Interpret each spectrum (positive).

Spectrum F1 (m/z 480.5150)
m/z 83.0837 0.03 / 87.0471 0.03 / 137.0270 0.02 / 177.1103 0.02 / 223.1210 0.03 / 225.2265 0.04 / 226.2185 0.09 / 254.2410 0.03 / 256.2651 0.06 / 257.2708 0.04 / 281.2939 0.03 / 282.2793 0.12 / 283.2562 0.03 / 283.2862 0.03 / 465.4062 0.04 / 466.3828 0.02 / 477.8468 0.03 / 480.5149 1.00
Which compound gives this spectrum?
Ion formula probably C32H66NO+. This scan alone may not settle the call. Elutes at 9.4 min.

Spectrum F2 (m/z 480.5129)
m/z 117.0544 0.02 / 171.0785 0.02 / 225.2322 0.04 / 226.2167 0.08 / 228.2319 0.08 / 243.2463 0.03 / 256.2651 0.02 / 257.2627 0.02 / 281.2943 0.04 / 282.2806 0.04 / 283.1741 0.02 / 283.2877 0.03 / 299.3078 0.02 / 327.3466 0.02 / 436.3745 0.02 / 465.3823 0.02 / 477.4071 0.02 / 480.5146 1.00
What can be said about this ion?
Ion formula probably C32H66NO+. This scan alone may not settle the call. Elutes at 9.4 min.

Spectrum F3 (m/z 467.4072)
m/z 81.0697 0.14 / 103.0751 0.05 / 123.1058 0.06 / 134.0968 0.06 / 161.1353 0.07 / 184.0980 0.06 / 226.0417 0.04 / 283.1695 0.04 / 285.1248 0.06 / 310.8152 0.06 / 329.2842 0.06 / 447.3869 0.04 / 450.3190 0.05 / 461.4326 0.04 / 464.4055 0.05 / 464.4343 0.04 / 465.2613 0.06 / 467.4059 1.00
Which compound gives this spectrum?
Low-mass fragments fit 134.0968 C9H12N+, 81.0697 C6H9+. Elutes at 9.4 min.

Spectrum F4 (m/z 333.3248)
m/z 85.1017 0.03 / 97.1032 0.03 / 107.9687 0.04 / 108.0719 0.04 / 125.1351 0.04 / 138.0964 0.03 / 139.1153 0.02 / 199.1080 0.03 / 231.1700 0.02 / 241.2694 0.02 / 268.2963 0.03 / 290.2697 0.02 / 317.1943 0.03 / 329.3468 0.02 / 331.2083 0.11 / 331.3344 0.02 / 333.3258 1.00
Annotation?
Ion formula probably C22H41N2+. This scan alone may not settle the call. Elutes at 9.5 min.

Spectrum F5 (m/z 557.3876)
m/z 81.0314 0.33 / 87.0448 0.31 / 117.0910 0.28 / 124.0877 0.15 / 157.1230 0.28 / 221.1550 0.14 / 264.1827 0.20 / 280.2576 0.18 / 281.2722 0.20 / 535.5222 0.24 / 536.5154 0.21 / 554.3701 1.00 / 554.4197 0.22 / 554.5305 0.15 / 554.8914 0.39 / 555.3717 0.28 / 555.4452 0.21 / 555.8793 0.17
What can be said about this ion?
Low-mass fragments fit 157.1230 C9H17O2+, 117.0910 C6H13O2+, 87.0448 C4H7O2+. Elutes at 9.6 min.

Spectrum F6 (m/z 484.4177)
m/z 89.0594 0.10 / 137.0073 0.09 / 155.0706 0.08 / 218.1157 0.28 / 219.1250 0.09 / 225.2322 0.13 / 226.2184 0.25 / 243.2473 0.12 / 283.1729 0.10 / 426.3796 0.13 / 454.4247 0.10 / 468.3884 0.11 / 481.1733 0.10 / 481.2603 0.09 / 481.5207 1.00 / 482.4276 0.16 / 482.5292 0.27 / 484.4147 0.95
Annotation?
Low-mass fragments fit 155.0706 C8H11O3+, 89.0594 C4H9O2+. Elutes at 9.6 min.

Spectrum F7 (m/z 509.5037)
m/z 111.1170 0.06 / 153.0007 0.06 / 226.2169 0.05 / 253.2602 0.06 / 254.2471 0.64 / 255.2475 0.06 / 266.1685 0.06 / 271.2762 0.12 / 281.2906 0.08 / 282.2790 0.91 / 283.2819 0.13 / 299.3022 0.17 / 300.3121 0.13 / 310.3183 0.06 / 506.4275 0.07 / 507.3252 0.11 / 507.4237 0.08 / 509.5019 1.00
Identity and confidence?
Ion formula probably C32H65N2O2+. Elutes at 9.6 min.
Assigned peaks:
- 509.5019 precursor
- 282.2790 C18H36NO+
- 254.2471 C16H32NO+
- 226.2169 C14H28NO+
- 111.1170 C8H15+

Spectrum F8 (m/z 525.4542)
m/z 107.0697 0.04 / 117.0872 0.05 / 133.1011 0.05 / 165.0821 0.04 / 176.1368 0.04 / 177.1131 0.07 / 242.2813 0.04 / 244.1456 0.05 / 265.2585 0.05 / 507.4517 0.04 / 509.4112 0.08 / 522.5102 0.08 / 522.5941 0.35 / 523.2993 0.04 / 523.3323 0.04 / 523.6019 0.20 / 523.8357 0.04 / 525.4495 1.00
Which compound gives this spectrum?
Low-mass fragments fit 133.1011 C10H13+, 107.0697 C4H11O3+. Elutes at 9.6 min.

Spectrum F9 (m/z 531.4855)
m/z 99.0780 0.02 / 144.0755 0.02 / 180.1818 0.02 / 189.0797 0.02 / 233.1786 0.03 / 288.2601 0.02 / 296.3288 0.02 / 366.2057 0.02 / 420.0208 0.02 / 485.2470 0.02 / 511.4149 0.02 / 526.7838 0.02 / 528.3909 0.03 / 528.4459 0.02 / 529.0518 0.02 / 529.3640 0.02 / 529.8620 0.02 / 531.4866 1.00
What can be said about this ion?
The ion is C32H64N2NaO2+. Another ion of the same compound would help confirm this. Elutes at 9.7 min.

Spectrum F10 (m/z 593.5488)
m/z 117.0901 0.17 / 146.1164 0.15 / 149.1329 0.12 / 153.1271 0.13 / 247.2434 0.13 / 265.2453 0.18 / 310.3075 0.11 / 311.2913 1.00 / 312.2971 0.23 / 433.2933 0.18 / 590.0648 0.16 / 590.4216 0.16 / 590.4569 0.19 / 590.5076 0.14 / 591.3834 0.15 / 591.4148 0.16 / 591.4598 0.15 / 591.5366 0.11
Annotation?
Ion formula probably C38H73O4+. Much of the strong signal is not assigned to this ion. Elutes at 9.7 min.

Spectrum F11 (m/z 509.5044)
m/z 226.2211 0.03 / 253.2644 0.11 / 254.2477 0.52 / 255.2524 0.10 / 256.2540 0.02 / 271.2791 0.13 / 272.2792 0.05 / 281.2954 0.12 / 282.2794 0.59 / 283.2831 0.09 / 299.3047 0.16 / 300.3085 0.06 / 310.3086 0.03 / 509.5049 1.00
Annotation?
[M+H]+ of C32H64N2O2; a weak lead is N-[2-(tetradecanoylamino)ethyl]hexadecanamide, CCCCCCCCCCCCCCCC(=O)NCCNC(=O)CCCCCCCCCCCCC or something close to it. Class: Fatty Acyls. Elutes at 9.7 min.
Assigned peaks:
- 509.5049 precursor
- 310.3086 C20H40NO+
- 299.3047 C18H39N2O+
- 282.2794 C18H36NO+
- 281.2954 C18H37N2+
- 254.2477 C16H32NO+
- 253.2644 C16H33N2+
Chance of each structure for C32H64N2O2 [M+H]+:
- N-[2-(tetradecanoylamino)ethyl]hexadecanamide, CCCCCCCCCCCCCCCC(=O)NCCNC(=O)CCCCCCCCCCCCC (0.50)
- something else (0.50)

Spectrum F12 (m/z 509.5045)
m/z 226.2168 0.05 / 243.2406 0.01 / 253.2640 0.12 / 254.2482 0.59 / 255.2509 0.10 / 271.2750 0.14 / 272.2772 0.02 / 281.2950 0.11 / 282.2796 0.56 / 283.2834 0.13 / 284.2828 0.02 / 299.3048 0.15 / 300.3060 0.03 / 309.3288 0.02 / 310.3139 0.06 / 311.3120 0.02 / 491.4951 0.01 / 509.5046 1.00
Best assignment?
[M+H]+ of C32H64N2O2; a weak lead is N-[2-(tetradecanoylamino)ethyl]hexadecanamide, CCCCCCCCCCCCCCCC(=O)NCCNC(=O)CCCCCCCCCCCCC or something close to it. Class: Fatty Acyls. Elutes at 9.7 min.
Assigned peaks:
- 509.5046 precursor
- 299.3048 C18H39N2O+
- 282.2796 C18H36NO+
- 281.2950 C18H37N2+
- 271.2750 C16H35N2O+
- 254.2482 C16H32NO+
- 253.2640 C16H33N2+
- 226.2168 C14H28NO+
Chance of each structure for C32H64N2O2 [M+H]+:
- N-[2-(tetradecanoylamino)ethyl]hexadecanamide, CCCCCCCCCCCCCCCC(=O)NCCNC(=O)CCCCCCCCCCCCC (0.50)
- something else (0.50)

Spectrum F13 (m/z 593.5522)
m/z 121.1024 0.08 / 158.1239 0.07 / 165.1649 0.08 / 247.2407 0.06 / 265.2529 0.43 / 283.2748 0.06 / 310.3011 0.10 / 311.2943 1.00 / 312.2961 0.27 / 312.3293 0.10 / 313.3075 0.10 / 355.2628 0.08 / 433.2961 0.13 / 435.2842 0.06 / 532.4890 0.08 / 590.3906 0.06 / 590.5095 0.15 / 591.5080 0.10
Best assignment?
Ion formula probably C38H73O4+. Class: Fatty Acyls. Elutes at 9.7 min.
Assigned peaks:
- 313.3075 C20H41O2+
- 311.2943 C20H39O2+
- 265.2529 C18H33O+
- 247.2407 C18H31+

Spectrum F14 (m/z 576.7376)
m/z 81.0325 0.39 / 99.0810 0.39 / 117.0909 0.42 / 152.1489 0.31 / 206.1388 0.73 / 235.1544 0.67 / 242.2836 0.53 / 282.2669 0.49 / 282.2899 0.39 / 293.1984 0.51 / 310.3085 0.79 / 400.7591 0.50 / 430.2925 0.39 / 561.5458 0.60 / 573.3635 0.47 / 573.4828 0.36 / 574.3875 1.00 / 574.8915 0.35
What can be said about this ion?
Low-mass fragments fit 99.0810 C6H11O+. Elutes at 9.7 min.

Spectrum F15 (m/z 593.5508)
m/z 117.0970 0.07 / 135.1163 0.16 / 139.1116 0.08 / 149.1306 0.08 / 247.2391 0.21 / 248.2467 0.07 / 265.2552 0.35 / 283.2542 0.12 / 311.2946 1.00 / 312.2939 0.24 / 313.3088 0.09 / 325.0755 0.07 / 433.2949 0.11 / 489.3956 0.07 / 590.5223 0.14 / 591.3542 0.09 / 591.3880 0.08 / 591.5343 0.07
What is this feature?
Ion formula probably C38H73O4+. Elutes at 9.7 min.

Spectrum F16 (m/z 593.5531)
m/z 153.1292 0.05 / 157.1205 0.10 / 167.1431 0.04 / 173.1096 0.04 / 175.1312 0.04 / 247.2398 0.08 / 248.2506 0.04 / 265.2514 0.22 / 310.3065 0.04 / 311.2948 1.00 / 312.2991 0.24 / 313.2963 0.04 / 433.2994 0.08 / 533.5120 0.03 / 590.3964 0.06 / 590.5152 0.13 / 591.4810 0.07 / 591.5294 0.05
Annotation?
Ion formula probably C38H73O4+. This scan alone may not settle the call. Elutes at 9.7 min.
Assigned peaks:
- 311.2948 C20H39O2+
- 265.2514 C18H33O+
- 167.1431 C11H19O+

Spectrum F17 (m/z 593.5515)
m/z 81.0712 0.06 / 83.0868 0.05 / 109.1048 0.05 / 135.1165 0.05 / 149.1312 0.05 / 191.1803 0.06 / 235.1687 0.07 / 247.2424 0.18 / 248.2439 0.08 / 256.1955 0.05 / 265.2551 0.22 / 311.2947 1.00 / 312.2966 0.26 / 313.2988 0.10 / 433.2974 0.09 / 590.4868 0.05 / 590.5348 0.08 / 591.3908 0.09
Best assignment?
Ion formula probably C38H73O4+. Class: Fatty Acyls. Elutes at 9.7 min.
Assigned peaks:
- 311.2947 C20H39O2+
- 247.2424 C18H31+
- 235.1687 C15H23O2+
- 149.1312 C11H17+
- 135.1165 C10H15+

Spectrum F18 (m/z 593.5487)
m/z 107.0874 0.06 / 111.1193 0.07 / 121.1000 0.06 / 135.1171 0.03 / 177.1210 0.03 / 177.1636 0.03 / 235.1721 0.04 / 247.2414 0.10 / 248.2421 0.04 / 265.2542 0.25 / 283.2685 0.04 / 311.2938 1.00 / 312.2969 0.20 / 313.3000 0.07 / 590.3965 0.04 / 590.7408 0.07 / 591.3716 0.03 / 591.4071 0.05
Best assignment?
Ion formula probably C38H73O4+. This scan alone may not settle the call. Elutes at 9.8 min.
Assigned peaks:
- 311.2938 C20H39O2+
- 247.2414 C18H31+
- 121.1000 C9H13+

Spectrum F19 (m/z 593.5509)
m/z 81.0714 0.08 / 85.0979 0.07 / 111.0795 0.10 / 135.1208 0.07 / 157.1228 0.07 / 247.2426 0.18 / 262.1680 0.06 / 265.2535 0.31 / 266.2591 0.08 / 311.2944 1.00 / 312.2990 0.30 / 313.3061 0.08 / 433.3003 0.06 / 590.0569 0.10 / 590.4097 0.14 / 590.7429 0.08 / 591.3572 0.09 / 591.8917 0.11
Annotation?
Ion formula probably C38H73O4+. Class: Fatty Acyls. Elutes at 9.8 min.
Assigned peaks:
- 311.2944 C20H39O2+
- 265.2535 C18H33O+
- 247.2426 C18H31+
- 157.1228 C9H17O2+
- 111.0795 C7H11O+

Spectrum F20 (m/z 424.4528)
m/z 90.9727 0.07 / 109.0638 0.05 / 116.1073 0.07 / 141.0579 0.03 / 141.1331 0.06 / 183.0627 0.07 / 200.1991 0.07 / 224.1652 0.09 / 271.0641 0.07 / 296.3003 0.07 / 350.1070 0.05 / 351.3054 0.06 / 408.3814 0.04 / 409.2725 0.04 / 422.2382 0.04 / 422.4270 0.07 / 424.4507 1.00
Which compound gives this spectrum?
Ion formula probably C28H58NO+. This scan alone may not settle the call. Elutes at 9.9 min.

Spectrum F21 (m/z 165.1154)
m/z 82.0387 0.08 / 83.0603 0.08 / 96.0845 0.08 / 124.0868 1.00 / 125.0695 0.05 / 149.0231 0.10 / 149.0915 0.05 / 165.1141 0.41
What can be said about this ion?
Low-mass fragments fit 83.0603 C4H7N2+. Elutes at 10.0 min.

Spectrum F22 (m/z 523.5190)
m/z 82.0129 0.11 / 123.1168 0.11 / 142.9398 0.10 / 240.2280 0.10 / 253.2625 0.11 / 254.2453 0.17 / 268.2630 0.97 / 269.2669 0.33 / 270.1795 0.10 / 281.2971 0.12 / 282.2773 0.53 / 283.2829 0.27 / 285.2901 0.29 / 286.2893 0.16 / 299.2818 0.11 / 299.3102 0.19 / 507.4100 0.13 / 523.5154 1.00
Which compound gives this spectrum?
Ion formula probably C33H67N2O2+. Class: Fatty Acyls. Elutes at 10.1 min.
Assigned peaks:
- 523.5154 precursor
- 285.2901 C17H37N2O+
- 282.2773 C18H36NO+
- 268.2630 C17H34NO+
- 253.2625 C16H33N2+
- 123.1168 C9H15+
Chance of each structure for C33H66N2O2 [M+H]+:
- N-[(hexadecanoylamino)methyl]hexadecanamide, CCCCCCCCCCCCCCCC(=O)NCNC(=O)CCCCCCCCCCCCCCC (0.38)
- N-[3-(pentadecanoylamino)propyl]pentadecanamide, CCCCCCCCCCCCCCC(=O)NCCCNC(=O)CCCCCCCCCCCCCC (0.04)
- something else (0.58)

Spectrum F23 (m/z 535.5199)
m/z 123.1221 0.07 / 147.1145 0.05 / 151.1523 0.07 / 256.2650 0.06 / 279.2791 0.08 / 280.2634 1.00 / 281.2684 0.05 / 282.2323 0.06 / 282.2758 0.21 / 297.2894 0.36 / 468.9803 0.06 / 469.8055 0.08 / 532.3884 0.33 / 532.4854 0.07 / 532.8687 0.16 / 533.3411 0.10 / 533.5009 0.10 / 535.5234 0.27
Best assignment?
Ion formula probably C34H67N2O2+. Elutes at 10.1 min.
Assigned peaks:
- 535.5234 precursor
- 297.2894 C18H37N2O+
- 280.2634 C18H34NO+
- 279.2791 C18H35N2+
Chance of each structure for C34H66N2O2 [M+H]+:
- N-[(E)-2-(hexadecanoylamino)ethenyl]hexadecanamide, CCCCCCCCCCCCCCCC(=O)NC=CNC(=O)CCCCCCCCCCCCCCC (0.20)
- something else (0.80)

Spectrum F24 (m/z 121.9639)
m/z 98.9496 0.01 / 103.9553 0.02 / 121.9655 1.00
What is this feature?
Likely inorganic or metal-containing ion. This scan alone may not settle the call. Elutes at 10.1 min.

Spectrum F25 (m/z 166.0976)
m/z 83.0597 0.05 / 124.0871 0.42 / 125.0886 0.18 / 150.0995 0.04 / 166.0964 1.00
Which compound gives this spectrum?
Likely formula C8H11N3O ([M+H]+, ion C8H12N3O+). Elutes at 10.4 min.
Assigned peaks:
- 166.0964 precursor
- 124.0871 C6H10N3+ (C2H2O lost)
- 83.0597 C4H7N2+ (C4H5NO lost)
Chance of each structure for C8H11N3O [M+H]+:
- CC(=O)Nc1ccc(C)c(N)n1 (in silico) (0.10)
- CC(=O)Nc1nc(N)ccc1C (in silico) (0.03)
- something else (0.87)

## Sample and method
MS platform: maXis
Study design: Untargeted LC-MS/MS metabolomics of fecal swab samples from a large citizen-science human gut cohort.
Run type: blank
Study: AmericanGut3K dataset
Keywords: Fecal
Accession: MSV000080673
